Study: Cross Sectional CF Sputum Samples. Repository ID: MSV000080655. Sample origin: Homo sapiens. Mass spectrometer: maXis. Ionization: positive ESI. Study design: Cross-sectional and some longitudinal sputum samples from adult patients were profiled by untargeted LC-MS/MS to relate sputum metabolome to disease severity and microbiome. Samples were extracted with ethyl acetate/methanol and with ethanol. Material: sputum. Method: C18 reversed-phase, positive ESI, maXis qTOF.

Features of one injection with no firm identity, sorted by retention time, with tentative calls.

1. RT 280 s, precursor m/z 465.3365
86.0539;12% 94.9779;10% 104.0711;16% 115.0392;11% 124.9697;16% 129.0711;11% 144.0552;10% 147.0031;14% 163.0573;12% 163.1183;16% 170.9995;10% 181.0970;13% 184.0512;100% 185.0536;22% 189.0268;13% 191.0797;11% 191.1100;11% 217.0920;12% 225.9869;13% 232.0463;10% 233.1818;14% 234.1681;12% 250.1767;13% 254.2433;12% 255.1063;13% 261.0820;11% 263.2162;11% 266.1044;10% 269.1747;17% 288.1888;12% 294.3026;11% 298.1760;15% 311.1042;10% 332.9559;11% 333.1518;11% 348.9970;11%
Low-mass fragments fit 144.0552 C8H6N3+, 115.0392 C5H7O3+, 104.0711 C4H10NO2+.

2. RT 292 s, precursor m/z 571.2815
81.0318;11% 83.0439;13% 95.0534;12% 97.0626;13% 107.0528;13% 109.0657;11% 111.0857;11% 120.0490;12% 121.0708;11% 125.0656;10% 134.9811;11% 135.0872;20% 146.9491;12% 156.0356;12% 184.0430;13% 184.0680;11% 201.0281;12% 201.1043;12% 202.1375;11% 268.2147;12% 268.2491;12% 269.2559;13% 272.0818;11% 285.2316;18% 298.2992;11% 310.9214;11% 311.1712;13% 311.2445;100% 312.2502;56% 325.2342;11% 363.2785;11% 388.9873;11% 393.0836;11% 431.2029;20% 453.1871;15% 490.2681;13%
Low-mass fragments fit 109.0657 C7H9O+.

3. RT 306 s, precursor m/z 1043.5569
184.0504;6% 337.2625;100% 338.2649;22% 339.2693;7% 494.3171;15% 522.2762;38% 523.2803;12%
A weak lead: LPS 18:2, C24H44NO9P, [2M+H]+. This ion alone may not settle the call. Estimated probability 0.61.

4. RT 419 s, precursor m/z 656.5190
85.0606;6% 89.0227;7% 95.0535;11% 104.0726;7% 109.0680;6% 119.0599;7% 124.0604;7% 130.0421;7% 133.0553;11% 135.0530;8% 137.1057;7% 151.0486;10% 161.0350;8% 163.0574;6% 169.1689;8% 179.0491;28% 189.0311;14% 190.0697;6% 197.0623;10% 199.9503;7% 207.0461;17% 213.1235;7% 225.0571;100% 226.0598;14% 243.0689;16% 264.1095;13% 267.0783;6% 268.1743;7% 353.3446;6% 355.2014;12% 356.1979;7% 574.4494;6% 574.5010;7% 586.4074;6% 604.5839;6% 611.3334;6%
Low-mass fragments fit 169.1689 C10H21N2+, 119.0599 C7H7N2+, 89.0227 C3H5O3+.

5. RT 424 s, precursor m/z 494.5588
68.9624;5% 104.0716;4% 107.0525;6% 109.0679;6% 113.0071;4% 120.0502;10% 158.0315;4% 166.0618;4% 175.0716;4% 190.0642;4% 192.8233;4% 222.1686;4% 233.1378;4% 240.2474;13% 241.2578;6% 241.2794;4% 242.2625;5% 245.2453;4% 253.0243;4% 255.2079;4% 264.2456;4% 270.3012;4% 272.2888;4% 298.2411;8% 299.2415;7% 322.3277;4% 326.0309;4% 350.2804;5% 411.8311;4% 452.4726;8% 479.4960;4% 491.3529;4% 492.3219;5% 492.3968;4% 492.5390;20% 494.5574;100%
Low-mass fragments fit 104.0716 C4H10NO2+.

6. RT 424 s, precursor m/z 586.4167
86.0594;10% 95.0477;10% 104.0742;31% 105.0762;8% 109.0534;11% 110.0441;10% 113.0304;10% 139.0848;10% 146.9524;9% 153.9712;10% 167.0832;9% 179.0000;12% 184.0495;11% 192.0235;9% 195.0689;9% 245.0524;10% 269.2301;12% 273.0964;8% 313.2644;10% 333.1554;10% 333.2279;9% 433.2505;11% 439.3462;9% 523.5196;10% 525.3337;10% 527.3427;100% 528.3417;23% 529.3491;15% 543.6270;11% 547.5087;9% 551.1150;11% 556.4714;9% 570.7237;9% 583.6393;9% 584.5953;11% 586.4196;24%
Losses from the precursor: C3H9N to 527.3427. Low-mass fragments fit 86.0594 C4H8NO+.

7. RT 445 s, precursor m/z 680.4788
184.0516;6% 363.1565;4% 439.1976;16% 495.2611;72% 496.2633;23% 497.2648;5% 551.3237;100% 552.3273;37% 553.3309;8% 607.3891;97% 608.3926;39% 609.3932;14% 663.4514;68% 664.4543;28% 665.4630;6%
Best ion formula, uncertain: C42H67NO4P+.

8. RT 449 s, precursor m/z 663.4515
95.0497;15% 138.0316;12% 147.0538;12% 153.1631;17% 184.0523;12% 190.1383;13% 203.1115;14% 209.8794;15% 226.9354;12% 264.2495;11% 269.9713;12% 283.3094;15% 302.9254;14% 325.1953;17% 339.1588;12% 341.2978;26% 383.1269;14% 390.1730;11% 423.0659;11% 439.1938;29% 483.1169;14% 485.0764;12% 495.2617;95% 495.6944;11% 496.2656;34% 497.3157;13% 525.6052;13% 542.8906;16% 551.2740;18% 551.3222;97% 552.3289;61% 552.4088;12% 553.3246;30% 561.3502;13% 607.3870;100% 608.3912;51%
Tentatively Tris(2,4-di-tert-butylphenyl)phosphate, CC(C)(C)c1ccc(OP(=O)(Oc2ccc(C(C)(C)C)cc2C(C)(C)C)Oc2ccc(C(C)(C)C)cc2C(C)(C)C)c(C(C)(C)C)c1 or a related isomer (C42H63O4P, [M+H]+). Much of the strong signal is not assigned to this ion.

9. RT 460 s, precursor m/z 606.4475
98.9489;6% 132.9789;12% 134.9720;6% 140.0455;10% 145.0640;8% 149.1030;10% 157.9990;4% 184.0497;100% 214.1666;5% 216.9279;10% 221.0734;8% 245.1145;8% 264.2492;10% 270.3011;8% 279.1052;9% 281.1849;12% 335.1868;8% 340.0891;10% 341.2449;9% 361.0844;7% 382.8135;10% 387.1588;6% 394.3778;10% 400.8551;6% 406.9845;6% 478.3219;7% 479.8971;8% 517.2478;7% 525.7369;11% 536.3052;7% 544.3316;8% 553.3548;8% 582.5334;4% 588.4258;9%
Best ion formula, uncertain: C32H65NO7P+. Likely class: Glycerophospholipids. Estimated probability 0.58.
Fragment ions: 145.0640: C10H9O+ | 157.9990: C5H5NO3P+ | 245.1145: C8H22O6P+ | 341.2449: C16H38O5P+
